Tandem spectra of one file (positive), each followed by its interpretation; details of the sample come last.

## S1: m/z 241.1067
55.0544:16 C4H7+ (C8H10O5 lost) | 58.0653:36 | 69.0698:41 C5H9+ (C7H8O5 lost) | 79.0541:16 C6H7+ (C6H10O5 lost) | 81.0333:22 C5H5O+ (C7H12O4 lost) | 85.0646:22 C5H9O+ (C7H8O4 lost) | 97.0646:31 C6H9O+ (C6H8O4 lost) | 100.0755:17 | 107.0853:19 C8H11+ (C4H6O5 lost) | 114.0911:100 | 115.0751:68 C6H11O2+ (C6H6O3 lost) | 117.0696:54 C9H9+ (C3H8O5 lost) | 121.0645:22 C8H9O+ (C4H8O4 lost) | 128.1067:29 | 135.0801:36 C9H11O+ (C3H6O4 lost) | 135.1165:15 C10H15+ (C2H2O5 lost) | 137.0595:20 C8H9O2+ (C4H8O3 lost) | 137.0958:25 C9H13O+ (C3H4O4 lost) | 149.1322:16 | 163.0750:45 C10H11O2+ (C2H6O3 lost) | 177.0908:17 C11H13O2+ (CH2O2 + H2O lost) | 177.1269:44 | 180.1015:22 | 181.0855:73 C10H13O3+ (C2H4O2 lost) | 195.1008:19 C11H15O3+ (CH2O2 lost) | 198.1122:15 | 199.0960:18 C10H15O4+ (C2H2O lost) | 199.1154:28
Result: Ion C12H17O5+, likely [M+H]+ of C12H16O5; structure open. Elutes at 2.8 min.

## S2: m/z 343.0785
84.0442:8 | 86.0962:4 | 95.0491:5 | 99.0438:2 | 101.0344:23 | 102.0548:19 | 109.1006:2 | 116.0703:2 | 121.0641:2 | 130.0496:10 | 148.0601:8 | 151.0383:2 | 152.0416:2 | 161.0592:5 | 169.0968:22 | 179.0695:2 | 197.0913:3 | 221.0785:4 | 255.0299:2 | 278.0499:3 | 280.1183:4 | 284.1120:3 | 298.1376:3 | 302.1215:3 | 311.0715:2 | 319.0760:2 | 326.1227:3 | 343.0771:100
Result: Small ions: 169.0968 C8H13N2O2+, 148.0601 C5H10NO4+, 130.0496 C5H8NO3+, 121.0641 C8H9O+, 116.0703 C5H10NO2+, 109.1006 C8H13+, 102.0548 C4H8NO2+, 101.0344 C3H5N2O2+, 99.0438 C5H7O2+, 95.0491 C6H7O+, 86.0962 C5H12N+, 84.0442 C4H6NO+. Possible markers: 86.0962 (leucine or isoleucine immonium), 84.0442 (glutamate or glutamine fragment). No formula scored well. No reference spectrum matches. Elutes at 2.8 min.

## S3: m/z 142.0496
55.0181:3 | 55.0545:11 C4H7+ (C2HNO3 lost) | 60.0445:100 C2H6NO+ (C4H2O2 lost) | 67.0541:4 C5H7+ (CHNO3 lost) | 69.0334:5 C4H5O+ (C2H3NO2 lost) | 69.0699:4 | 71.0489:3 | 72.0807:4 | 79.0541:9 | 81.0333:6 C5H5O+ (CH3NO2 lost) | 81.0697:9 | 83.0128:3 | 83.0489:5 C5H7O+ (CHNO2 lost) | 83.0853:31 | 95.0489:8 | 95.0853:8 | 97.0282:11 C5H5O2+ (CH3NO lost) | 97.0647:10 | 97.1010:4 | 100.0391:9 C4H6NO2+ (C2H2O lost) | 113.9634:5 | 115.0387:8 C5H7O3+ (HCN lost) | 120.0233:9 | 124.0390:4 | 125.0231:14 C6H5O3+ (NH3 lost) | 125.0594:8 | 131.9740:3 | 142.0495:42 C6H8NO3+ (precursor)
Result: Ion formula probably C6H8NO3+. Elutes at 2.9 min.

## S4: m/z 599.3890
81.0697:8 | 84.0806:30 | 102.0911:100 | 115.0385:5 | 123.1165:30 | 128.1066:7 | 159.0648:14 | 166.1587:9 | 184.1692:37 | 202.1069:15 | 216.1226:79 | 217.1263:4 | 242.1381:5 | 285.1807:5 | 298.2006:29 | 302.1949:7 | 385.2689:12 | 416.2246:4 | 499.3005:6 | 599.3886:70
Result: Tentative formulas, best first: C31H55N2O9+ (score 0.69, explains 95%). Under C31H55N2O9+: main product ions: 499.3005 C25H43N2O8+, 385.2689 C20H37N2O5+, 302.1949 C15H28NO5+, 298.2006 C16H28NO4+, 285.1807 C14H25N2O4+, 242.1381 C12H20NO4+, 216.1226 C10H18NO4+, 202.1069 C9H16NO4+, 184.1692 C11H22NO+, 166.1587 C11H20N+, 159.0648 C7H11O4+, 128.1066 C7H14NO+, 123.1165 C9H15+, 115.0385 C5H7O3+, 102.0911 C5H12NO+, 84.0806 C5H10N+, 81.0697 C6H9+. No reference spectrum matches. Elutes at 2.9 min.

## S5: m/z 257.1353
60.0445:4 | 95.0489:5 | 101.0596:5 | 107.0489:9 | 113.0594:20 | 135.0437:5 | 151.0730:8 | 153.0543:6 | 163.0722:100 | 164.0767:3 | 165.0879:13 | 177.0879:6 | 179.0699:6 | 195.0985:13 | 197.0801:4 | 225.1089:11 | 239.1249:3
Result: Losses from the precursor: CH4O to 225.1089. Tentative formulas, best first: C11H22NaO5+ (score 0.40, explains 83%). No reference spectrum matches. Elutes at 2.9 min.

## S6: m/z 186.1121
57.0700:100 C4H9+ (C5H7NO3 lost) | 67.0542:22 C5H7+ (C4H9NO3 lost) | 70.0651:11 C4H8N+ (C5H8O3 lost) | 79.0541:22 C6H7+ (C3H9NO3 lost) | 81.0697:86 C6H9+ (C3H7NO3 lost) | 82.0730:9 | 85.0282:51 C4H5O2+ (C5H11NO lost) | 85.0645:13 C5H9O+ (C4H7NO2 lost) | 93.0697:26 C7H9+ (C2H7NO3 lost) | 95.0853:15 C7H11+ (C2H5NO3 lost) | 97.0646:7 C6H9O+ (C3H7NO2 lost) | 102.0547:85 C4H8NO2+ (C5H8O lost) | 102.0911:97 C5H12NO+ (C4H4O2 lost) | 107.0852:21 C8H11+ (CH5NO3 lost) | 121.1009:73 | 122.1041:14 | 123.0801:15 C8H11O+ (CH5NO2 lost) | 123.1165:24 | 125.0594:16 C7H9O2+ (C2H7NO lost) | 125.0958:8 C8H13O+ (CH3NO2 lost) | 126.0627:10 | 131.0852:9 | 139.1113:10 | 140.0784:14 | 149.0957:23 | 167.1062:45 | 168.0742:9 | 168.1104:11
Result: Ion C9H16NO3+, likely [M+H]+ of C9H15NO3; structure open. Elutes at 3.1 min.
Chance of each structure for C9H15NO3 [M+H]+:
  CC(=O)CC(=O)NC(=O)CC(C)C (in silico), p=0.07
  2-methyl-N-(3-oxobutanoyl)butanamide, CCC(C)C(=O)NC(=O)CC(C)=O, p=0.06
  N-(3-oxobutanoyl)pentanamide, CCCCC(=O)NC(=O)CC(C)=O, p=0.04
  something else, p=0.83

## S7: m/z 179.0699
57.0337:5 C3H5O+ (C7H6O2 lost) | 79.0541:4 C6H7+ (C4H4O3 lost) | 91.0540:3 | 95.0489:36 C6H7O+ (C4H4O2 lost) | 105.0697:20 C8H9+ (C2H2O3 lost) | 107.0489:11 C7H7O+ (C3H4O2 lost) | 111.0438:3 | 119.0489:9 C8H7O+ (C2H4O2 lost) | 120.0441:100 | 133.0645:25 C9H9O+ (CH2O2 lost) | 135.0437:23 C8H7O2+ (C2H4O lost) | 137.0594:7 C8H9O2+ (C2H2O lost) | 138.0546:14 | 151.0751:5 C9H11O2+ (CO lost) | 161.0592:45 C10H9O2+ (H2O lost) | 162.0534:9 | 179.0697:51 C10H11O3+ (precursor)
Result: Ion C10H11O3+, likely [M+H]+ of C10H10O3; structure open. Elutes at 3.1 min.

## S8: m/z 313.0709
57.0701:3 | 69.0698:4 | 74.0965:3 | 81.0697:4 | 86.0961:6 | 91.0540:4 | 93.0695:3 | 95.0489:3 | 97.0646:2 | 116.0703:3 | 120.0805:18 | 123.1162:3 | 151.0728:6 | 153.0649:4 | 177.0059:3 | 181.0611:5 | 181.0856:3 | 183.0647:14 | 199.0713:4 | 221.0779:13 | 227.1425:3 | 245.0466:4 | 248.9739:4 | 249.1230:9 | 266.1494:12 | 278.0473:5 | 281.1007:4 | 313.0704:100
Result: Small ions: 120.0805 C8H10N+, 116.0703 C5H10NO2+, 97.0646 C6H9O+, 95.0489 C6H7O+, 93.0695 C7H9+, 91.0540 C7H7+, 86.0961 C5H12N+, 81.0697 C6H9+, 74.0965 C4H12N+, 69.0698 C5H9+, 57.0701 C4H9+. Possible markers: 120.0805 (phenylalanine immonium), 91.0540 (benzyl or tropylium), 86.0961 (leucine or isoleucine immonium). No formula scored well. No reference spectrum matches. Elutes at 3.2 min.

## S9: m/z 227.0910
57.0337:35 C3H5O+ (C8H10O4 lost) | 71.0490:13 C4H7O+ (C7H8O4 lost) | 79.0540:14 C6H7+ (C5H8O5 lost) | 81.0333:35 C5H5O+ (C6H10O4 lost) | 81.0697:15 C6H9+ (C5H6O5 lost) | 85.0646:15 C5H9O+ (C6H6O4 lost) | 93.0697:22 C7H9+ (C4H6O5 lost) | 97.0282:14 C5H5O2+ (C6H10O3 lost) | 97.0645:24 C6H9O+ (C5H6O4 lost) | 99.0438:14 C5H7O2+ (C6H8O3 lost) | 107.0853:50 C8H11+ (C3H4O5 lost) | 109.0281:41 C6H5O2+ (C5H10O3 lost) | 121.0281:52 C7H5O2+ (C4H10O3 lost) | 121.0645:14 C8H9O+ (C3H6O4 lost) | 121.1008:18 C9H13+ (C2H2O5 lost) | 137.0231:24 C7H5O3+ (C4H10O2 lost) | 139.0386:56 C7H7O3+ (C4H8O2 lost) | 149.0594:19 C9H9O2+ (C2H6O3 lost) | 149.0957:37 C10H13O+ (CH2O4 lost) | 150.0909:100 | 151.0386:19 C8H7O3+ (C3H8O2 lost) | 151.0944:17 | 167.0698:33 C9H11O3+ (C2H4O2 lost) | 167.1061:25 | 177.0542:23 C10H9O3+ (CH6O2 lost) | 183.0318:14 | 209.1165:25 | 227.0905:39 C11H15O5+ (precursor)
Result: Ion C11H15O5+, likely [M+H]+ of C11H14O5; structure open. Elutes at 3.2 min.
Chance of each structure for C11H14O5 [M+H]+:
  Sarracenin, COC(=O)C1=COC2OC3CC1C2C(C)O3, p=0.19
  COC(=O)C1=COC2OC3OC(C)CC2C13, p=0.06
  (2'-oxodelitpyrone A, CCC(=O)C(O)c1c(OC)cc(=O)oc1C, p=0.03
  something else, p=0.72

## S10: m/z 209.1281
71.0491:12 C4H7O+ (C7H10N2O lost) | 79.0541:12 C6H7+ (C5H10N2O2 lost) | 81.0697:49 C6H9+ (C5H8N2O2 lost) | 93.0697:17 C7H9+ (C4H8N2O2 lost) | 95.0853:8 C7H11+ (C4H6N2O2 lost) | 97.0646:9 C6H9O+ (C5H8N2O lost) | 105.0697:8 C8H9+ (C3H8N2O2 lost) | 107.0853:19 C8H11+ (C3H6N2O2 lost) | 120.0441:9 C7H6NO+ (C4H11NO lost) | 121.0645:10 C8H9O+ (C3H8N2O lost) | 121.1007:9 C9H13+ (C2H4N2O2 lost) | 131.0853:10 C10H11+ (CH6N2O2 lost) | 135.0801:9 C9H11O+ (C2H6N2O lost) | 137.1068:13 C8H13N2+ (C3H4O2 lost) | 139.0750:10 C8H11O2+ (C3H6N2 lost) | 149.0229:12 | 149.0594:11 C9H9O2+ (C2H8N2 lost) | 149.0958:15 C10H13O+ (CH4N2O lost) | 151.0387:15 | 163.1226:66 C10H15N2+ (CH2O2 lost) | 164.1066:17 C10H14NO+ (CH3NO lost) | 167.0699:17 | 177.0879:18 | 185.9874:8 | 191.0697:14 | 191.1183:36 C11H15N2O+ (H2O lost) | 192.1014:14 C11H14NO2+ (NH3 lost) | 209.1291:100 C11H17N2O2+ (precursor)
Result: Ion formula C11H17N2O2+; adduct and structure open. This scan alone may not settle the call. Elutes at 3.3 min.

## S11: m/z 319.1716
151.0722:12 | 163.0722:100 C6H7N6+ (C5H16O5 lost) | 165.0878:6 C6H9N6+ (C5H14O5 lost) | 181.0827:36 | 195.0984:19 | 225.1088:51 C8H13N6O2+ (C3H10O3 lost) | 239.1244:4 | 257.1350:3
Result: Tentatively COCN(CO)c1nc(NCO)nc(N(COC)COC)n1 or a related isomer (C11H22N6O5, [M+H]+). Elutes at 3.3 min.
Chance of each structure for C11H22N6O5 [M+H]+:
  COCN(CO)c1nc(NCO)nc(N(COC)COC)n1, p=0.30
  COCNc1nc(N(CO)COC)nc(N(CO)COC)n1, p=0.24
  something else, p=0.46

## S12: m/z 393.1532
69.0698:10 C5H9+ | 95.0489:8 C6H7O+ | 97.0282:21 C5H5O2+ | 121.0281:9 C7H5O2+ | 121.0644:9 C8H9O+ | 133.0281:11 C8H5O2+ | 139.0749:8 C8H11O2+ | 149.0229:37 C8H5O3+ | 150.0263:11 | 159.0799:8 C11H11O+ | 163.0384:23 C9H7O3+ | 177.0540:10 C10H9O3+ | 201.0538:11 C12H9O3+ (C8H16O5 lost) | 205.0501:15 | 205.0853:100 C12H13O3+ (C8H12O5 lost) | 206.0889:8 | 219.0679:11 | 219.1008:83 C13H15O3+ (C7H10O5 lost) | 261.1114:91 C15H17O4+ (C5H8O4 lost) | 262.1151:9 | 263.0881:23 | 279.1218:30 C15H19O5+ (C5H6O3 lost) | 339.1216:12 C20H19O5+ (3 H2O lost) | 357.1320:92 C20H21O6+ (2 H2O lost) | 358.1357:14 | 375.1428:46 C20H23O7+ (H2O lost) | 376.1463:8 | 393.1538:27 C20H25O8+ (precursor)
Result: Ion formula probably C20H25O8+. Elutes at 3.3 min.

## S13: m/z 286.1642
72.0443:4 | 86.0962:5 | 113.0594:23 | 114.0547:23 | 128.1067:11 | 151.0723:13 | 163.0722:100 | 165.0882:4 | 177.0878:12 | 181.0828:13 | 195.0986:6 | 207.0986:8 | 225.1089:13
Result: Ion formula C14H24NO5+; adduct and structure open. This scan alone may not settle the call. Some main peaks are unassigned, so the spectrum may be mixed. Elutes at 3.4 min.

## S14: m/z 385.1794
261.1064:100 C8H15N5O5+• | 262.1091:6 | 323.1428:21 C11H20N6NaO4+ (C2H6O2 lost) | 337.1584:36 C12H22N6NaO4+ (CH4O2 lost)
Result: Ion formula probably C13H26N6NaO6+. Elutes at 3.4 min.
Chance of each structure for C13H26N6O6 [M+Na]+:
  COCN(COC)c1nc(N(CO)CO)nc(N(COC)COC)n1, p=0.32
  COCN(CO)c1nc(N(CO)COC)nc(N(COC)COC)n1, p=0.12
  something else, p=0.56

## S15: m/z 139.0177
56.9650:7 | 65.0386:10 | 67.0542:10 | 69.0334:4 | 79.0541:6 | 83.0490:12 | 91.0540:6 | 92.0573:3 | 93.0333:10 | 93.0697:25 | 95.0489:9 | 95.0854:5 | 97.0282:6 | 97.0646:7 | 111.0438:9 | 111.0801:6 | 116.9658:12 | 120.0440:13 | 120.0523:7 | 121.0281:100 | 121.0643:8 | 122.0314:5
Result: Small ions: 65.0386 C5H5+. No formula scored well. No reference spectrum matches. Elutes at 3.5 min.

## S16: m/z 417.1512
58.0652:1 | 70.0651:1 | 81.0697:2 C6H9+ | 84.0806:1 | 86.0962:1 | 95.0489:1 C6H7O+ | 99.0437:1 C5H7O2+ | 100.0753:1 | 102.0913:1 | 111.0441:1 C6H7O2+ | 115.0390:1 C5H7O3+ | 123.1165:6 C9H15+ | 124.1200:1 | 134.0961:1 | 159.0647:3 C7H11O4+ | 161.0204:1 C7H6NaO3+ | 162.0269:1 | 176.0915:1 | 179.0694:1 C10H11O3+ | 202.1068:2 | 216.1225:11 | 217.1252:1 | 219.0633:1 | 220.0705:2 C10H13NaO4+• | 221.0775:1 C10H14NaO4+ (C10H12O4 lost) | 227.1020:1 | 399.1404:2 C20H24NaO7+ (H2O lost) | 417.1505:100 C20H26NaO8+ (precursor)
Result: Ion C20H26NaO8+, likely [M+Na]+ of C20H26O8; structure open. This ion alone may not settle the call. Elutes at 3.5 min.

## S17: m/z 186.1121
55.0544:9 C4H7+ (C5H9NO3 lost) | 57.0700:79 C4H9+ (C5H7NO3 lost) | 67.0542:35 C5H7+ (C4H9NO3 lost) | 71.0491:11 C4H7O+ (C5H9NO2 lost) | 72.0806:17 C4H10N+ (C5H6O3 lost) | 73.0840:12 | 79.0541:18 C6H7+ (C3H9NO3 lost) | 81.0697:100 C6H9+ (C3H7NO3 lost) | 85.0282:38 C4H5O2+ (C5H11NO lost) | 85.0646:21 C5H9O+ (C4H7NO2 lost) | 93.0697:21 C7H9+ (C2H7NO3 lost) | 95.0853:13 C7H11+ (C2H5NO3 lost) | 102.0547:64 C4H8NO2+ (C5H8O lost) | 102.0911:71 C5H12NO+ (C4H4O2 lost) | 107.0853:22 C8H11+ (CH5NO3 lost) | 113.0594:12 C6H9O2+ (C3H7NO lost) | 121.1009:62 | 122.1042:12 | 123.0801:11 C8H11O+ (CH5NO2 lost) | 123.1165:33 | 125.0593:11 C7H9O2+ (C2H7NO lost) | 125.0959:11 C8H13O+ (CH3NO2 lost) | 126.0628:10 | 133.1009:10 | 139.1114:14 | 140.0791:11 | 149.0958:20 | 167.1062:38
Result: Ion C9H16NO3+, likely [M+H]+ of C9H15NO3; structure open. Elutes at 3.5 min.
Chance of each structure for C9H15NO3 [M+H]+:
  CC(=O)CC(=O)NC(=O)CC(C)C (in silico), p=0.07
  2-methyl-N-(3-oxobutanoyl)butanamide, CCC(C)C(=O)NC(=O)CC(C)=O, p=0.06
  N-(3-oxobutanoyl)pentanamide, CCCCC(=O)NC(=O)CC(C)=O, p=0.04
  something else, p=0.83

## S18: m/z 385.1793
217.0803:9 | 249.1062:4 C8H14N6NaO2+ (C5H12O4 lost) | 261.1064:87 | 262.1096:6 | 263.1221:31 | 293.1325:79 C10H18N6NaO3+ (C3H8O3 lost) | 294.1354:6 | 323.1429:51 C11H20N6NaO4+ (C2H6O2 lost) | 324.1450:3 | 337.1585:100 C12H22N6NaO4+ (CH4O2 lost) | 338.1617:10 | 345.0569:4 | 355.1689:15 C12H24N6NaO5+ (CH2O lost) | 385.1802:15 C13H26N6NaO6+ (precursor)
Result: Ion formula probably C13H26N6NaO6+. Elutes at 3.6 min.
Chance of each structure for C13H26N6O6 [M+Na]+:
  COCN(COC)c1nc(N(CO)CO)nc(N(COC)COC)n1, p=0.32
  COCN(CO)c1nc(N(CO)COC)nc(N(COC)COC)n1, p=0.12
  something else, p=0.56

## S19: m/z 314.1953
72.0814:6 | 81.0697:7 C6H9+ | 95.0852:3 | 111.0802:5 C7H11O+ | 113.0594:4 C6H9O2+ | 123.1164:11 C9H15+ (C7H13NO5 lost) | 139.0757:4 | 141.0544:6 C7H9O3+ (C9H19NO2 lost) | 143.0945:10 | 158.1169:7 C8H16NO2+ (C8H12O3 lost) | 163.0724:4 | 165.0900:5 C10H13O2+ (C6H15NO3 lost) | 177.0881:11 | 181.0854:4 C10H13O3+ (C6H15NO2 lost) | 197.1280:21 | 202.1066:8 C9H16NO4+ (C7H12O lost) | 207.1005:17 | 209.1167:15 C12H17O3+ (C4H11NO2 lost) | 216.1228:5 C10H18NO4+ (C6H10O lost) | 224.1035:7 | 225.1104:16 | 233.1166:4 C14H17O3+ (C2H11NO2 lost) | 250.1551:3 | 251.1268:14 C14H19O4+ (C2H9NO lost) | 269.1377:100 C14H21O5+ (C2H7N lost) | 270.1410:10 | 273.0766:3 | 287.0693:23
Result: Ion C16H28NO5+, likely [M+NH4]+ of C16H24O5; structure open. Elutes at 3.7 min.

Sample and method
Organism or sample type: Alternaria
Mass spectrometer: Q Exactive
Study design: Nearly 200 Alternaria isolates from a citizen-science soil collection were cultured in duplicate on Cheerios solid medium and extracted with ethyl acetate. LC-MS/MS profiling was used to assess chemical feature and scaffold diversity across ITS-based clades.
Sample: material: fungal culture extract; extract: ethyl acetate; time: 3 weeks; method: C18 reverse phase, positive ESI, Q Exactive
Data set: Chemical and Genetic Fungal Diversity
Keywords: LCMS, ALTERNARIA
